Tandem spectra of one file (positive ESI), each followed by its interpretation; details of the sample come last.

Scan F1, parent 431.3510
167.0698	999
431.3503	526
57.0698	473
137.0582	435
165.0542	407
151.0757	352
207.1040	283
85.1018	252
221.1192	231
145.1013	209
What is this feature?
Best ion formula, uncertain: C28H47O3+. Confidence 0.56. Observed at 26.0 min.
Assigned peaks: 431.3503: C28H47O3+ precursor | 167.0698: C9H11O3+ | 165.0542: C9H9O3+ | 151.0757: C9H11O2+ | 145.1013: C11H13+ | 85.1018: C6H13+ | 57.0698: C4H9+

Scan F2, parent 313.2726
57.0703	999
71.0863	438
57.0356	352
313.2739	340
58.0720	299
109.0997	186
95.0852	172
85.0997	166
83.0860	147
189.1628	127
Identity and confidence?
A weak lead: MG 16:0, C19H38O4, [M+H-H2O]+. Observed at 26.1 min.

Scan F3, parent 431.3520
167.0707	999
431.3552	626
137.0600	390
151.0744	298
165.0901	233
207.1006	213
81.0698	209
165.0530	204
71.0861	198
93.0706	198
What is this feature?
Tentative formulas, best first: C28H47O3+ (71% of fragment height). By mass alone: 93.0706 C7H9+, 81.0698 C6H9+, 71.0861 C5H11+. Observed at 26.1 min.

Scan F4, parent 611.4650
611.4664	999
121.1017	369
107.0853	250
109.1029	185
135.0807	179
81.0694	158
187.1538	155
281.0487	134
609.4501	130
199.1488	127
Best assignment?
By mass alone: 135.0807 C9H11O+, 121.1017 C9H13+, 107.0853 C8H11+, 81.0694 C6H9+. Observed at 26.1 min.

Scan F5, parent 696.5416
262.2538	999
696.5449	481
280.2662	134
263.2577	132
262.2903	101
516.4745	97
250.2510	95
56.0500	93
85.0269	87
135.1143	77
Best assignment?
A weak lead: HexCer 34:3;O2, C40H73NO8, [M+H]+. This scan alone may not settle the call. Confidence 0.68. Observed at 26.1 min.
Assigned peaks: 696.5449: C40H74NO8+ precursor | 516.4745: C34H62NO2+ (loss of C6H12O6) | 262.2538: C18H32N+ | 250.2510: C17H32N+ | 56.0500: C3H6N+

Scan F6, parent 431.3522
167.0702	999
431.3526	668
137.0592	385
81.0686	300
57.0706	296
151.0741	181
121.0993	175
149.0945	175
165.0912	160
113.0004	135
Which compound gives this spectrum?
Composition C28H47O3+; not identified further. This scan alone may not settle the call. Confidence 0.91. Observed at 26.1 min.
Assigned peaks: 431.3526: C28H47O3+ precursor | 167.0702: C9H11O3+ | 165.0912: C10H13O2+ | 151.0741: C9H11O2+ | 137.0592: C8H9O2+ | 57.0706: C4H9+

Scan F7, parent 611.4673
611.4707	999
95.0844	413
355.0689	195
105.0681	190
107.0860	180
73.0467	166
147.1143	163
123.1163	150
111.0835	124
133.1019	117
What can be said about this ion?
By mass alone: 133.1019 C10H13+, 123.1163 C9H15+, 107.0860 C8H11+. Observed at 26.1 min.

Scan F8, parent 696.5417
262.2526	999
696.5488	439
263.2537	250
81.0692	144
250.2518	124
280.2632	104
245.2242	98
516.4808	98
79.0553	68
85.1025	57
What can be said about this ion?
C40H74NO8+; most likely C40H75NO9 as [M+H-H2O]+. No structure assigned. Likely class: Sphingolipids. This scan alone may not settle the call. Confidence 0.76. Observed at 26.1 min.
Assigned peaks: 280.2632: C18H34NO+ | 262.2526: C18H32N+ | 250.2518: C17H32N+ | 81.0692: C6H9+

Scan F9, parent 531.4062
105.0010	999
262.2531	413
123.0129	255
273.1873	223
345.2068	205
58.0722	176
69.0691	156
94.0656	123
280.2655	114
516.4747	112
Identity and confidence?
Likely CCCCCCCCCCCCOC(=O)CCSCCC(=O)OCCCCCCC(O)CCCCC or a close isomer (C30H58O5S, [M+H]+). Likely class: Carboxylic acids and derivatives. Confidence 0.75. Observed at 26.1 min.
Assigned peaks: 345.2068: C18H33O4S+ (loss of C12H26O) | 273.1873: C15H29O2S+ | 105.0010: C3H5O2S+ | 69.0691: C5H9+
Chance of each structure for C30H58O5S [M+H]+: Didodecyl 3,3'-sulphinylbispropionate, CCCCCCCCCCCCOC(=O)CC[S+]([O-])CCC(=O)OCCCCCCCCCCCC: 20% | CCCCCCCCCCCCOC(=O)CCSCCC(=O)OCCCCCCC(O)CCCCC: 13% | something else: 67%

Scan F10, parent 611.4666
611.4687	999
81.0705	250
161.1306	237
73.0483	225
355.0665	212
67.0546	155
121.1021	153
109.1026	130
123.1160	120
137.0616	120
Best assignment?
Composition C39H63O5+; not identified further. This scan alone may not settle the call. Observed at 26.1 min.

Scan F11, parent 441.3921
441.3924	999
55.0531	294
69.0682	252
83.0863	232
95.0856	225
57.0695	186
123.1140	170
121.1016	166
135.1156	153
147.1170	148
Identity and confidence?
Best ion formula, uncertain: C27H53O4+. Observed at 26.1 min.

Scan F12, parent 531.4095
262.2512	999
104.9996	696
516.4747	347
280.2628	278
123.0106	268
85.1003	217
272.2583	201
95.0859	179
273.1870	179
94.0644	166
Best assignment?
By mass alone: 95.0859 C7H11+, 94.0644 C6H8N+, 85.1003 C6H13+. Observed at 26.1 min.

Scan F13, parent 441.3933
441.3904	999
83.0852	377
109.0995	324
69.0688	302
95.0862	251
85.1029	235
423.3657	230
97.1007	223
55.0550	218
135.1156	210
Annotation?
Composition C27H53O4+; not identified further. This scan alone may not settle the call. Observed at 26.1 min.

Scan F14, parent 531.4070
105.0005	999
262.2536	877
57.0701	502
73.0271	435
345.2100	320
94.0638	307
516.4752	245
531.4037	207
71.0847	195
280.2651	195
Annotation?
Composition C30H59O5S+; not identified further. This scan alone may not settle the call. Observed at 26.1 min.

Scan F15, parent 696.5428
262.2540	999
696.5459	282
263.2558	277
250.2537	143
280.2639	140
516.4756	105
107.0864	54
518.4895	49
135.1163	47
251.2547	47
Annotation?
A weak lead: HexCer 34:3;O2, C40H73NO8, [M+H]+. Confidence 0.51. Observed at 26.2 min.
Assigned peaks: 696.5459: C40H74NO8+ precursor | 518.4895: C34H64NO2+ (loss of C6H10O6) | 516.4756: C34H62NO2+ (loss of C6H12O6) | 280.2639: C18H34NO+ | 262.2540: C18H32N+ | 250.2537: C17H32N+ | 135.1163: C10H15+

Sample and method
Source: Nepenthes x ventrata
Acquired on: Bruker Daltonics maXis series
Preparation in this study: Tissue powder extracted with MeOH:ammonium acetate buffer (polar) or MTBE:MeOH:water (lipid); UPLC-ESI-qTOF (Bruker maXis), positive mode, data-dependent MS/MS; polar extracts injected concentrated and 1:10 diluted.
Sample: extract: polar (methanol buffer); method: concentrated injection, positive mode; time: 72 h; material: leaf blade; treatment: fed Drosophila melanogaster
Project: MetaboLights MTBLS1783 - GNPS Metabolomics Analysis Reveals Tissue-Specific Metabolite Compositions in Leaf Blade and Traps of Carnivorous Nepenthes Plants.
Tags: GNPS Metabolomics MetaboLights
